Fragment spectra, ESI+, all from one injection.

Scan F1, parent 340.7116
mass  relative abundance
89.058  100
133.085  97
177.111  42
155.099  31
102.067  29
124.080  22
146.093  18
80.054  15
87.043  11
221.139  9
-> Low-mass fragments fit 133.085 C6H13O3+, 89.058 C4H9O2+, 87.043 C4H7O2+. Possible markers: 133.085 (polyethylene glycol unit), 89.058 (polyethylene glycol unit). Formula: undetermined. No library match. Eluted at 186 s.

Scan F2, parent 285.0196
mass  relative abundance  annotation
156.010  100  C6H6NO2S+
285.019  61  precursor
108.042  23  C4H4N4+•
92.048  16  C6H6N+
132.015  4
93.051  4
171.133  4
147.039  4
157.012  3
158.007  3
-> [M+H]+ of C10H9ClN4O2S; a weak lead is Sulfaclozine, Nc1ccc(S(=O)(=O)Nc2cncc(Cl)n2)cc1 or something close to it. Class: Benzene and substituted derivatives. This scan alone may not settle the call. Eluted at 169 s.
Structure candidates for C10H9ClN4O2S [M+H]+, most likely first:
Sulfachloropyridazine, Nc1ccc(S(=O)(=O)Nc2ccc(Cl)nn2)cc1, p=30%
Sulfaclozine, Nc1ccc(S(=O)(=O)Nc2cncc(Cl)n2)cc1, p=30%
not listed, p=40%

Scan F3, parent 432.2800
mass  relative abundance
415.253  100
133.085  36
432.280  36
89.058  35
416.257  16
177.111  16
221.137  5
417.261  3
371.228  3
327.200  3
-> The ion is C18H42NO10+. Eluted at 158 s.

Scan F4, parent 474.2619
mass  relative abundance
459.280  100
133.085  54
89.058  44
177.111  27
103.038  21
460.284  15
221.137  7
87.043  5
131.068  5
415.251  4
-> Low-mass fragments fit 103.038 C4H7O3+, 89.058 C4H9O2+. Possible markers: 89.058 (polyethylene glycol unit). Formula: undetermined. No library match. Eluted at 166 s.

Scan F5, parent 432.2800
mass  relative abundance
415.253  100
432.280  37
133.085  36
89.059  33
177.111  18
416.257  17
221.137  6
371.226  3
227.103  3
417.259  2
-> The ion is C18H42NO10+. Eluted at 156 s.

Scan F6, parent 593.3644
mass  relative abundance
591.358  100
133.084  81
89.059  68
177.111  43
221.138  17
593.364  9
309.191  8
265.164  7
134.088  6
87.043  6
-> Low-mass fragments fit 89.059 C4H9O2+, 87.043 C4H7O2+. Possible markers: 89.059 (polyethylene glycol unit). Formula: undetermined. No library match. Eluted at 180 s.

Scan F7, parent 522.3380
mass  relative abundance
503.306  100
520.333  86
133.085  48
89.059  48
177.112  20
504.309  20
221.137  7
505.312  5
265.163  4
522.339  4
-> Low-mass fragments fit 133.085 C6H13O3+, 89.059 C4H9O2+. Possible markers: 133.085 (polyethylene glycol unit), 89.059 (polyethylene glycol unit). Formula: undetermined. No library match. Eluted at 168 s.

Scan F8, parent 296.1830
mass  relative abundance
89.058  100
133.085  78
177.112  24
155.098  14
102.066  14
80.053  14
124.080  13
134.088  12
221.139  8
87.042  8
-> Low-mass fragments fit 89.058 C4H9O2+. Possible markers: 89.058 (polyethylene glycol unit). Formula: undetermined. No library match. Eluted at 178 s.

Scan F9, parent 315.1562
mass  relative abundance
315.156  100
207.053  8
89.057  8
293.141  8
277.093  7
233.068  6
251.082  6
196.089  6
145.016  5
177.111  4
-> Ion formula probably C19H23O4+. This scan alone may not settle the call. Eluted at 180 s.

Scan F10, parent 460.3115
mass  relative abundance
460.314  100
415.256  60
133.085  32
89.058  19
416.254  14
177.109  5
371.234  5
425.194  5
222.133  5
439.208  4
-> Low-mass fragments fit 133.085 C6H13O3+. Possible markers: 133.085 (polyethylene glycol unit). Formula: undetermined. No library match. Eluted at 157 s.

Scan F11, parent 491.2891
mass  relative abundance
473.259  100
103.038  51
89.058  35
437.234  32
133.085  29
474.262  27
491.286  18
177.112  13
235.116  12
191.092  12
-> Ion formula probably C28H44O5P+. The call may need more than this one scan. Eluted at 166 s.

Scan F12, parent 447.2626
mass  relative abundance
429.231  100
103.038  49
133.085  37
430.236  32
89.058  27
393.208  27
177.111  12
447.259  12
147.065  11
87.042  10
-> Low-mass fragments fit 103.038 C4H7O3+. Formula: undetermined. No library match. Eluted at 160 s.

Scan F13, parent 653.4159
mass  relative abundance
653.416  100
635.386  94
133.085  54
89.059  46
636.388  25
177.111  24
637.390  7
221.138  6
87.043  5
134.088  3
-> Low-mass fragments fit 133.085 C6H13O3+, 89.059 C4H9O2+, 87.043 C4H7O2+. Possible markers: 133.085 (polyethylene glycol unit), 89.059 (polyethylene glycol unit). Formula: undetermined. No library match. Eluted at 183 s.

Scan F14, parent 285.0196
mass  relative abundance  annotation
156.009  100  C6H6NO2S+
285.020  45  precursor
108.041  20  C4H4N4+•
92.049  13  C6H6N+
157.012  7
158.006  5
123.121  4
238.038  4
153.127  3
198.955  3
-> [M+H]+ of C10H9ClN4O2S; a weak lead is Sulfaclozine, Nc1ccc(S(=O)(=O)Nc2cncc(Cl)n2)cc1 or something close to it. Class: Benzene and substituted derivatives. This scan alone may not settle the call. Eluted at 167 s.
Structure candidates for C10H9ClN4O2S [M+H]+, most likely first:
Sulfachloropyridazine, Nc1ccc(S(=O)(=O)Nc2ccc(Cl)nn2)cc1, p=30%
Sulfaclozine, Nc1ccc(S(=O)(=O)Nc2cncc(Cl)n2)cc1, p=30%
not listed, p=40%

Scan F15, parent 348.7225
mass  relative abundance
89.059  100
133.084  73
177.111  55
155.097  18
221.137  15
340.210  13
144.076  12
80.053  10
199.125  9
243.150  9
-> Low-mass fragments fit 89.059 C4H9O2+. Possible markers: 89.059 (polyethylene glycol unit). Formula: undetermined. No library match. Eluted at 186 s.

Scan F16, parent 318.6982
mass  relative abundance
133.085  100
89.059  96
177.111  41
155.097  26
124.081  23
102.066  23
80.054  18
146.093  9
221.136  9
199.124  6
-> Low-mass fragments fit 89.059 C4H9O2+. Possible markers: 89.059 (polyethylene glycol unit). Formula: undetermined. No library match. Eluted at 182 s.

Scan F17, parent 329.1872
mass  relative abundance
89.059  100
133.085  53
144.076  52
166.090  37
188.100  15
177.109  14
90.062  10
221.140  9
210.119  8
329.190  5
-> Low-mass fragments fit 89.059 C4H9O2+. Possible markers: 89.059 (polyethylene glycol unit). Tentative formulas, best first: C17H30O4P+ (score 0.08, explains 48%). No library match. Eluted at 183 s.

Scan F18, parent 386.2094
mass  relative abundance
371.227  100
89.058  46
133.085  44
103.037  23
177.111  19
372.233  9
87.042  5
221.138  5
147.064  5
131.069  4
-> Reads as magnesium adduct ion (MgC13H34N2O9+). Eluted at 152 s.

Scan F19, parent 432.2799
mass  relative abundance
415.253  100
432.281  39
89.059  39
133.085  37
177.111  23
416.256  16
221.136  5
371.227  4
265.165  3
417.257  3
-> The ion is C18H42NO10+. Another ion of the same compound would help confirm this. Eluted at 155 s.

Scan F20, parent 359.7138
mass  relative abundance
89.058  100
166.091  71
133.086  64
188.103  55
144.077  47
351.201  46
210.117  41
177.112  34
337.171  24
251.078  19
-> Low-mass fragments fit 133.086 C6H13O3+. Possible markers: 133.086 (polyethylene glycol unit). Formula: undetermined. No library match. Eluted at 186 s.

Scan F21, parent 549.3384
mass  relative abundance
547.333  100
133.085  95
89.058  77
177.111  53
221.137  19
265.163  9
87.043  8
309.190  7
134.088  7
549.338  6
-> Low-mass fragments fit 89.058 C4H9O2+, 87.043 C4H7O2+. Possible markers: 89.058 (polyethylene glycol unit). Formula: undetermined. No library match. Eluted at 174 s.

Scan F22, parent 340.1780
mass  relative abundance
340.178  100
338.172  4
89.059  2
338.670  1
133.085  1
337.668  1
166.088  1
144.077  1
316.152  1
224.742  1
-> Low-mass fragments fit 133.085 C6H13O3+, 89.059 C4H9O2+. Possible markers: 133.085 (polyethylene glycol unit), 89.059 (polyethylene glycol unit). Formula: undetermined. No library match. Eluted at 182 s.

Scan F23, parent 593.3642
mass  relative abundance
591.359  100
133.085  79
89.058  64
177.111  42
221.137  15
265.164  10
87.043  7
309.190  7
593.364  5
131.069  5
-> Low-mass fragments fit 89.058 C4H9O2+, 87.043 C4H7O2+. Possible markers: 89.058 (polyethylene glycol unit). Formula: undetermined. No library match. Eluted at 179 s.

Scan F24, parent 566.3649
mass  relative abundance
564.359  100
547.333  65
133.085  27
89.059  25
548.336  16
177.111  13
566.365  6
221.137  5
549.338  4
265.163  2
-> Low-mass fragments fit 133.085 C6H13O3+, 89.059 C4H9O2+. Possible markers: 133.085 (polyethylene glycol unit), 89.059 (polyethylene glycol unit). Formula: undetermined. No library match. Eluted at 175 s.

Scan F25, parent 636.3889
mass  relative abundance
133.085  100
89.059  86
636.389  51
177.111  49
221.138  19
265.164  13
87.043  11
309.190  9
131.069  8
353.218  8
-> Low-mass fragments fit 89.059 C4H9O2+, 87.043 C4H7O2+. Possible markers: 89.059 (polyethylene glycol unit). Formula: undetermined. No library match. Eluted at 183 s.

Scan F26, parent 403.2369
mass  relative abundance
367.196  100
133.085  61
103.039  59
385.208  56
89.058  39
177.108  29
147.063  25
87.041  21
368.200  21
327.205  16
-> Likely metal adduct ion. Eluted at 149 s.

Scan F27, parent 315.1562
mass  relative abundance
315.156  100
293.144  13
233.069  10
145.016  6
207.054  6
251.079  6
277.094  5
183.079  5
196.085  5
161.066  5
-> Ion formula probably C19H23O4+. This scan alone may not settle the call. Eluted at 178 s.

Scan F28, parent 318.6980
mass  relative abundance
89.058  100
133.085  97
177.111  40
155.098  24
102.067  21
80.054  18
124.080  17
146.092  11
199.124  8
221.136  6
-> Low-mass fragments fit 89.058 C4H9O2+. Possible markers: 89.058 (polyethylene glycol unit). Formula: undetermined. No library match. Eluted at 184 s.

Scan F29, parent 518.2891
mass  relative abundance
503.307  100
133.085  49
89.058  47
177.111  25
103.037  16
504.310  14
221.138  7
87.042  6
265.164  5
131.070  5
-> Low-mass fragments fit 103.037 C4H7O3+, 89.058 C4H9O2+. Possible markers: 89.058 (polyethylene glycol unit). Formula: undetermined. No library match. Eluted at 172 s.

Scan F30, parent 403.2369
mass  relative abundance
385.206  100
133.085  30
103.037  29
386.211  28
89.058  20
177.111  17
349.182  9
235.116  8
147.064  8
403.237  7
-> Reads as magnesium adduct ion (MgC14H36N4O6Na+). Eluted at 153 s.

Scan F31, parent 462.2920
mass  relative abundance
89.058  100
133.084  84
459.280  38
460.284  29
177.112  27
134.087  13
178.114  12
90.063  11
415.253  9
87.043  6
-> Ion formula probably C19H44NO11+. This scan alone may not settle the call. Some main peaks are unassigned, so the spectrum may be mixed. Eluted at 162 s.

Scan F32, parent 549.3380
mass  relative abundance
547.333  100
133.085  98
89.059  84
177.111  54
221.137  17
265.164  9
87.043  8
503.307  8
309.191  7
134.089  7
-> Low-mass fragments fit 133.085 C6H13O3+, 89.059 C4H9O2+, 87.043 C4H7O2+. Possible markers: 133.085 (polyethylene glycol unit), 89.059 (polyethylene glycol unit). Formula: undetermined. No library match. Eluted at 175 s.

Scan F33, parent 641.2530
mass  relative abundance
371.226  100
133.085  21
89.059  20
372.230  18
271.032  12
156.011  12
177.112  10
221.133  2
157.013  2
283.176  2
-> Low-mass fragments fit 133.085 C6H13O3+, 89.059 C4H9O2+. Possible markers: 133.085 (polyethylene glycol unit), 89.059 (polyethylene glycol unit). Formula: undetermined. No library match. Eluted at 151 s.

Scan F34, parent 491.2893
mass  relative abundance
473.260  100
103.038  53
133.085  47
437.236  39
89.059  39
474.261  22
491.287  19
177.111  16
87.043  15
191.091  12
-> Ion formula probably C28H44O5P+. The call may need more than this one scan. Eluted at 165 s.

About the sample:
Source: Homo sapiens
MS platform: maXis impact HD
Sample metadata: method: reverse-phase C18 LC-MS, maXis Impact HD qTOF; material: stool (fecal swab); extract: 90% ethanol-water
Project: American Gut Phase 1 - Metabolomics
